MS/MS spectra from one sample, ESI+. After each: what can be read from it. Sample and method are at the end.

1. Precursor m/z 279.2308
149.023 <100>; 81.070 <84> <C6H9+>; 95.086 <80> <C7H11+>; 67.055 <66> <C5H7+>; 279.232 <37> <C18H31O2+ precursor>; 109.102 <32> <C8H13+>; 123.117 <17> <C9H15+>; 137.133 <12> <C10H17+>; 93.070 <10> <C7H9+>; 107.086 <8> <C8H11+>; 69.071 <8> <C5H9+>; 121.101 <7> <C9H13+>; 173.132 <7>; 83.086 <6> <C6H11+>; 79.055 <6> <C6H7+>; 151.148 <6> <C11H19+>; 135.117 <6> <C10H15+>; 150.027 <6>; 133.101 <6> <C10H13+>; 57.071 <5> <C4H9+>; 149.133 <5> <C11H17+>; 113.096 <5> <C7H13O+>; 209.153 <4> <C13H21O2+ loss of C5H10>; 85.102 <4> <C6H13+>; 261.222 <4> <C18H29O+ loss of H2O>; 96.089 <4>; 147.117 <4>; 131.085 <4>; 91.055 <3>; 195.138 <3>; 82.074 <3>; 159.116 <3>; 177.127 <3>; 97.101 <3>; 145.101 <3>; 119.086 <3>
Annotation?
Composition C18H31O2+; not identified further. Class: Fatty Acyls. Retention time: 11.8 min.

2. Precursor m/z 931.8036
81.070 <100> <C6H9+>; 95.086 <89> <C7H11+>; 67.055 <86> <C5H7+>; 603.534 <81>; 88.113 <68> <C5H14N+>; 615.497 <64>; 69.071 <58> <C5H9+>; 83.086 <51> <C6H11+>; 93.070 <50> <C7H9+>; 121.101 <49> <C9H13+>; 109.102 <48> <C8H13+>; 79.055 <42> <C6H7+>; 135.117 <35> <C10H15+>; 97.102 <35> <C7H13+>; 107.086 <34> <C8H11+>; 277.216 <31> <C18H29O2+>; 91.055 <24> <C7H7+>; 71.086 <23> <C5H11+>; 119.086 <22> <C9H11+>; 895.731 <21>; 293.211 <21> <C18H29O3+>; 261.221 <21> <C18H29O+>; 159.117 <20> <C12H15+>; 896.733 <18>; 131.086 <17> <C10H11+>; 617.514 <17>; 85.102 <17> <C6H13+>; 123.117 <17> <C9H15+>; 881.753 <16> <C56H99NO6+•>; 133.102 <16> <C10H13+>; 149.133 <16> <C11H17+>; 599.502 <16>; 367.337 <16> <C27H43+>; 161.133 <15> <C12H17+>; 339.290 <15> <C21H39O3+>; 631.494 <14> <C39H67O6+>
What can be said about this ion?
Tentative composition C57H107N2O7+. This ion alone may not settle the call. Retention time: 11.9 min.

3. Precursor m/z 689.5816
689.583 <100> <C45H78NaO3+ precursor>; 321.240 <62> <C18H34NaO3+>; 322.243 <8>; 369.350 <5>; 147.117 <5> <C11H15+>; 95.086 <4> <C7H11+>; 109.101 <4> <C8H13+>; 81.070 <4> <C6H9+>; 161.133 <3> <C12H17+>; 370.354 <3>; 93.071 <2> <C7H9+>; 135.116 <2>; 149.132 <2>; 69.070 <2>; 83.086 <2>; 119.085 <2>; 175.148 <2>; 107.085 <2>; 133.101 <1>; 123.116 <1>
What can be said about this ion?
Likely formula C45H78O3 ([M+Na]+, ion C45H78NaO3+). Class: Steroids and steroid derivatives. Retention time: 12.4 min.

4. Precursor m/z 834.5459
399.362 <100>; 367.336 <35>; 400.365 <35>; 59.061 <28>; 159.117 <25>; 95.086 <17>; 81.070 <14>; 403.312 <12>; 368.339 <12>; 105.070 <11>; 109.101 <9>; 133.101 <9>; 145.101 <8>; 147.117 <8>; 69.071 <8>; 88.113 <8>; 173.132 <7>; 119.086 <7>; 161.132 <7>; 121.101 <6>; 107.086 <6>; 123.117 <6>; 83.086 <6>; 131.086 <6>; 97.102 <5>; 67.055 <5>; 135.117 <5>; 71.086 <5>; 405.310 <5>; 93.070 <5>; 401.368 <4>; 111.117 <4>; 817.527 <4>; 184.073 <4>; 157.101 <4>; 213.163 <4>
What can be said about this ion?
Small ions: 161.132 C12H17+, 147.117 C11H15+, 145.101 C11H13+, 133.101 C10H13+, 131.086 C10H11+, 123.117 C9H15+, 121.101 C9H13+, 119.086 C9H11+, 109.101 C8H13+, 107.086 C8H11+, 105.070 C8H9+, 97.102 C7H13+, 95.086 C7H11+, 88.113 C5H14N+, 83.086 C6H11+, 81.070 C6H9+, 69.071 C5H9+, 67.055 C5H7+, 59.061 C2H7N2+. Retention time: 12.5 min.

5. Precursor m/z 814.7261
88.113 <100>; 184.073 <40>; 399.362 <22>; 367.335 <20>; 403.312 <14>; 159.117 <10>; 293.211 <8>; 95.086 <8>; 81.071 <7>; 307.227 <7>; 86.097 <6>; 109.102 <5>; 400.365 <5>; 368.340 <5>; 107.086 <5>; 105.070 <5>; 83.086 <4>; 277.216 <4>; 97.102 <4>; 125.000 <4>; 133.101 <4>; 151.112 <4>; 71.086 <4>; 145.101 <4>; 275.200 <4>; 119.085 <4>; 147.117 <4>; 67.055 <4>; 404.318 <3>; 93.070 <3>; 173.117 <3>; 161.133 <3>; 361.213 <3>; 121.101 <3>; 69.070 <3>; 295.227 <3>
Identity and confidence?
Small ions: 159.117 C12H15+, 109.102 C8H13+, 95.086 C7H11+, 88.113 C5H14N+, 86.097 C5H12N+, 81.071 C6H9+. Retention time: 11.4 min.

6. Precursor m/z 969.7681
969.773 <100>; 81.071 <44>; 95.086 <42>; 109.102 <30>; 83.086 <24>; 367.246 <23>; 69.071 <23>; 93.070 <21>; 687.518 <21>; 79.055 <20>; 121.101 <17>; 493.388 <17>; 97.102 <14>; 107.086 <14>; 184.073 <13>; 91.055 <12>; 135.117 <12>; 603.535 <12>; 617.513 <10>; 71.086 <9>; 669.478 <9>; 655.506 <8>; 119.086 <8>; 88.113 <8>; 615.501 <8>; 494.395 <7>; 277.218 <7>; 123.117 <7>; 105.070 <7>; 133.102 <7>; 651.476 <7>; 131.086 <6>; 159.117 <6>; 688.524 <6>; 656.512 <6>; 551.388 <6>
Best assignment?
Small ions: 159.117 C12H15+, 135.117 C10H15+, 133.102 C10H13+, 131.086 C10H11+, 123.117 C9H15+, 121.101 C9H13+, 119.086 C9H11+, 109.102 C8H13+, 107.086 C8H11+, 105.070 C8H9+, 97.102 C7H13+, 95.086 C7H11+, 93.070 C7H9+, 91.055 C7H7+, 88.113 C5H14N+, 83.086 C6H11+, 81.071 C6H9+, 79.055 C6H7+, 71.086 C5H11+, 69.071 C5H9+. Possible markers: 91.055 (benzyl or tropylium). Retention time: 11.4 min.

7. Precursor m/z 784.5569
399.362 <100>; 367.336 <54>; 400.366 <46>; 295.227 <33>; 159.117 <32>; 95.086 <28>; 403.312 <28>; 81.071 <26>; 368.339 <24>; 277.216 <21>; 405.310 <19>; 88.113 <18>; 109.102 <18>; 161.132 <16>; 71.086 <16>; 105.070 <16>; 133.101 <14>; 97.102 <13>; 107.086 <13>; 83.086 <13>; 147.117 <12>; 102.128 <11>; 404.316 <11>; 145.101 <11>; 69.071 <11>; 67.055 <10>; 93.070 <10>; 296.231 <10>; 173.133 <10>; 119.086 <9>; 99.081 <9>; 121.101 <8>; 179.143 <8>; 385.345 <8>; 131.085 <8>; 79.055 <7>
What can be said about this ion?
Small ions: 161.132 C12H17+, 159.117 C12H15+, 147.117 C11H15+, 145.101 C11H13+, 133.101 C10H13+, 131.085 C10H11+, 121.101 C9H13+, 119.086 C9H11+, 109.102 C8H13+, 107.086 C8H11+, 105.070 C8H9+, 102.128 C6H16N+, 97.102 C7H13+, 95.086 C7H11+, 93.070 C7H9+, 88.113 C5H14N+, 83.086 C6H11+, 81.071 C6H9+, 79.055 C6H7+, 71.086 C5H11+, 69.071 C5H9+, 67.055 C5H7+. Retention time: 11.5 min.

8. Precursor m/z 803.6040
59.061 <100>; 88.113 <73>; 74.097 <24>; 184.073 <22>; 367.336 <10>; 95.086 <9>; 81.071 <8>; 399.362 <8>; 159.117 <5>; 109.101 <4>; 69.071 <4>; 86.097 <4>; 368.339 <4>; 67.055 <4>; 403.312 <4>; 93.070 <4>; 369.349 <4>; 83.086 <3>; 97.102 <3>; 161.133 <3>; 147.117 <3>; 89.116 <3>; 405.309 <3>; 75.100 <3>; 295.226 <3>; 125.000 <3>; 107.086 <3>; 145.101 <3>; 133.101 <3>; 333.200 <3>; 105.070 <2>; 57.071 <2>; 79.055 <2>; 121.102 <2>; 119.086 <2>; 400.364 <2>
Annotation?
Small ions: 95.086 C7H11+, 88.113 C5H14N+, 81.071 C6H9+, 74.097 C4H12N+, 59.061 C2H7N2+. Retention time: 11.4 min.

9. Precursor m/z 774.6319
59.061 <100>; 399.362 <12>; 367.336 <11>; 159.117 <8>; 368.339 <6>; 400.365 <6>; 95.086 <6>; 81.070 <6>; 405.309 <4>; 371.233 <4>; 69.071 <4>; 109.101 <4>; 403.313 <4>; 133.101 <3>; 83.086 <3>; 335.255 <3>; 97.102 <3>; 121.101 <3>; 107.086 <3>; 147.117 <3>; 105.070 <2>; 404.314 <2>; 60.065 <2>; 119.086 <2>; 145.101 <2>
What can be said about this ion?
Small ions: 159.117 C12H15+, 95.086 C7H11+, 81.070 C6H9+, 59.061 C2H7N2+. Retention time: 12.4 min.

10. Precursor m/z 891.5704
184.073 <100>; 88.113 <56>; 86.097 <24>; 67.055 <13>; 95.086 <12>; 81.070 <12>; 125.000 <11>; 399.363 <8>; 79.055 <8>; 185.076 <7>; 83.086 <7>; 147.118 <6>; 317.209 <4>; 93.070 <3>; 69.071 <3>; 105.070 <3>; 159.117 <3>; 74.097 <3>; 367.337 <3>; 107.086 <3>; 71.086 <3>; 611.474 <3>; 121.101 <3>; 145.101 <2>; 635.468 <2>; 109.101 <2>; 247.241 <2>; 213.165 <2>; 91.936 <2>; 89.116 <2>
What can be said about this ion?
Small ions: 147.118 C11H15+, 95.086 C7H11+, 88.113 C5H14N+, 86.097 C5H12N+, 83.086 C6H11+, 81.070 C6H9+, 79.055 C6H7+, 67.055 C5H7+. Retention time: 11.5 min.

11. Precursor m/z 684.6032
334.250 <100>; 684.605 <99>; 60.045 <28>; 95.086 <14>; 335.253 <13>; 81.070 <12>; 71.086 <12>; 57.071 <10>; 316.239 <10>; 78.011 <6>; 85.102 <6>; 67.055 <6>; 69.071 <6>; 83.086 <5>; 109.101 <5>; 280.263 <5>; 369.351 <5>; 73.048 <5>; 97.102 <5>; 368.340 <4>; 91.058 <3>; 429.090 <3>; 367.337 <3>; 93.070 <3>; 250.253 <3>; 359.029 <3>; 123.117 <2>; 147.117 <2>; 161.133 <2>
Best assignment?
Small ions: 109.101 C8H13+, 95.086 C7H11+, 85.102 C6H13+, 83.086 C6H11+, 81.070 C6H9+, 71.086 C5H11+, 69.071 C5H9+, 67.055 C5H7+, 60.045 C2H6NO+, 57.071 C4H9+. Ranked ion formulas (unconfirmed): C41H83NO4P+ (91% of fragment height). Retention time: 12.1 min.

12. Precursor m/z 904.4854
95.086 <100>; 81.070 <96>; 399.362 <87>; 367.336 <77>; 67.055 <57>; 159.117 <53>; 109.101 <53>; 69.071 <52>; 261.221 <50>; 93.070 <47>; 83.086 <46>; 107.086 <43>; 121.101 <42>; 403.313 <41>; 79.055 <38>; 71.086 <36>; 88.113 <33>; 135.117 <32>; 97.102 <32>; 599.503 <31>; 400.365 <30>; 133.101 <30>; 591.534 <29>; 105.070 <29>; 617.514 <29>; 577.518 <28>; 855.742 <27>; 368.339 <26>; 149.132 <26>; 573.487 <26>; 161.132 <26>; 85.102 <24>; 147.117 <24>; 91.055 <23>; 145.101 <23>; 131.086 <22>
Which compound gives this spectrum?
Small ions: 161.132 C12H17+, 147.117 C11H15+, 145.101 C11H13+, 135.117 C10H15+, 133.101 C10H13+, 131.086 C10H11+, 121.101 C9H13+, 109.101 C8H13+, 107.086 C8H11+, 105.070 C8H9+, 97.102 C7H13+, 95.086 C7H11+, 93.070 C7H9+, 91.055 C7H7+, 88.113 C5H14N+, 85.102 C6H13+, 83.086 C6H11+, 81.070 C6H9+, 79.055 C6H7+, 71.086 C5H11+, 69.071 C5H9+, 67.055 C5H7+. Possible markers: 91.055 (benzyl or tropylium). Retention time: 12.4 min.

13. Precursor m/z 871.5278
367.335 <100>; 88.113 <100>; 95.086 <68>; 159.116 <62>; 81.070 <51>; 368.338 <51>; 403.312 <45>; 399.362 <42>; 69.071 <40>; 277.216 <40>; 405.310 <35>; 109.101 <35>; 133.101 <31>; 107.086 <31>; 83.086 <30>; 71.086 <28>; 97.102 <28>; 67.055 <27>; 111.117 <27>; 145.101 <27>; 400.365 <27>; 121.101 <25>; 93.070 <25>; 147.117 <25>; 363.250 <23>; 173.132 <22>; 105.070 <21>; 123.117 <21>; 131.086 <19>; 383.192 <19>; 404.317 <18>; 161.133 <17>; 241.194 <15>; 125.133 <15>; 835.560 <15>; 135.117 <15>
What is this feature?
Precursor loses HCl to 835.560. Small ions: 161.133 C12H17+, 147.117 C11H15+, 145.101 C11H13+, 135.117 C10H15+, 133.101 C10H13+, 131.086 C10H11+, 125.133 C9H17+, 123.117 C9H15+, 121.101 C9H13+, 111.117 C8H15+, 109.101 C8H13+, 107.086 C8H11+, 105.070 C8H9+, 97.102 C7H13+, 95.086 C7H11+, 93.070 C7H9+, 88.113 C5H14N+, 83.086 C6H11+, 81.070 C6H9+, 71.086 C5H11+, 69.071 C5H9+, 67.055 C5H7+. Retention time: 12.2 min.

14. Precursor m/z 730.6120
369.351 <100> <C27H45+>; 147.117 <42> <C11H15+>; 95.086 <38> <C7H11+>; 161.132 <35> <C12H17+>; 81.070 <35> <C6H9+>; 109.102 <31> <C8H13+>; 370.354 <26>; 135.117 <23> <C10H15+>; 367.335 <19> <C27H43+>; 107.086 <18> <C8H11+>; 149.132 <16> <C11H17+>; 133.101 <16> <C10H13+>; 83.086 <15> <C6H11+>; 121.101 <15> <C9H13+>; 97.102 <14> <C7H13+>; 175.148 <14> <C13H19+>; 69.071 <14> <C5H9+>; 71.086 <14> <C5H11+>; 105.070 <13> <C8H9+>; 119.086 <13> <C9H11+>; 93.070 <13> <C7H9+>; 159.117 <12> <C12H15+>; 123.117 <12> <C9H15+>; 67.055 <12> <C5H7+>; 279.232 <9> <C18H31O2+>; 215.179 <9> <C16H23+>; 243.210 <8> <C18H27+>; 189.163 <8> <C14H21+>; 79.055 <7> <C6H7+>; 163.148 <7> <C12H19+>; 403.313 <7>; 201.164 <7> <C15H21+>; 57.071 <7> <C4H9+>; 91.055 <7> <C7H7+>; 111.117 <6> <C8H15+>; 399.362 <6> <C28H47O+>
What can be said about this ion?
A weak lead: CE 22:6;O, C49H76O3, [M+NH4]+. Retention time: 12.1 min.

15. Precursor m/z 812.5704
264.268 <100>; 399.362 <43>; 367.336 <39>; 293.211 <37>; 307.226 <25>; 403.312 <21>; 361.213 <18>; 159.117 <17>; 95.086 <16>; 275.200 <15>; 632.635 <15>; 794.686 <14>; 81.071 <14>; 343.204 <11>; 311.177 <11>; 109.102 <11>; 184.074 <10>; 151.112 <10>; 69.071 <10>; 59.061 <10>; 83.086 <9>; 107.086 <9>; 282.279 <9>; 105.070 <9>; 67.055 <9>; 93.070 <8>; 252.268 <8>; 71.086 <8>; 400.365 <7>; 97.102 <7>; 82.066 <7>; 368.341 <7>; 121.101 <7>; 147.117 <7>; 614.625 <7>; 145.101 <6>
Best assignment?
Small ions: 159.117 C12H15+, 147.117 C11H15+, 145.101 C11H13+, 121.101 C9H13+, 109.102 C8H13+, 107.086 C8H11+, 105.070 C8H9+, 97.102 C7H13+, 95.086 C7H11+, 93.070 C7H9+, 83.086 C6H11+, 82.066 C5H8N+, 81.071 C6H9+, 71.086 C5H11+, 69.071 C5H9+, 67.055 C5H7+, 59.061 C2H7N2+. Retention time: 11.4 min.

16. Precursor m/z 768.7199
102.128 <100>; 399.362 <22> <C28H47O+>; 367.335 <21> <C27H43+>; 159.117 <10> <C12H15+>; 95.086 <9> <C7H11+>; 81.070 <9> <C6H9+>; 400.366 <9>; 85.102 <6> <C6H13+>; 403.313 <6>; 368.339 <6>; 133.101 <5> <C10H13+>; 109.102 <5> <C8H13+>; 385.346 <5> <C27H45O+>; 60.081 <5>; 71.086 <5> <C5H11+>; 147.117 <4> <C11H15+>; 105.070 <4> <C8H9+>; 88.113 <4>; 83.086 <4> <C6H11+>; 103.131 <4>; 145.101 <4> <C11H13+>; 69.071 <4> <C5H9+>; 67.055 <4>; 161.132 <4>; 97.102 <4>; 107.086 <4>; 119.086 <3>; 121.101 <3>; 111.117 <3>; 241.194 <3>; 93.070 <3>; 173.132 <3>; 131.086 <3>; 57.071 <3>; 125.133 <3>; 405.311 <3>
What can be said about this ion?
Tentative composition C51H94NO3+. Retention time: 12.5 min.

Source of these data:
Source: Homo sapiens
Study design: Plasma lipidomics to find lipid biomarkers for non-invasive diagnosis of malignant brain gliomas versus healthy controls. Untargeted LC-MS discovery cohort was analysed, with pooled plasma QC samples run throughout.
Extract: chloroform/methanol (2:1)
Material: plasma
Project: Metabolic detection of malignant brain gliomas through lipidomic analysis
Tags: Malignant brain gliomas, Lipidomics
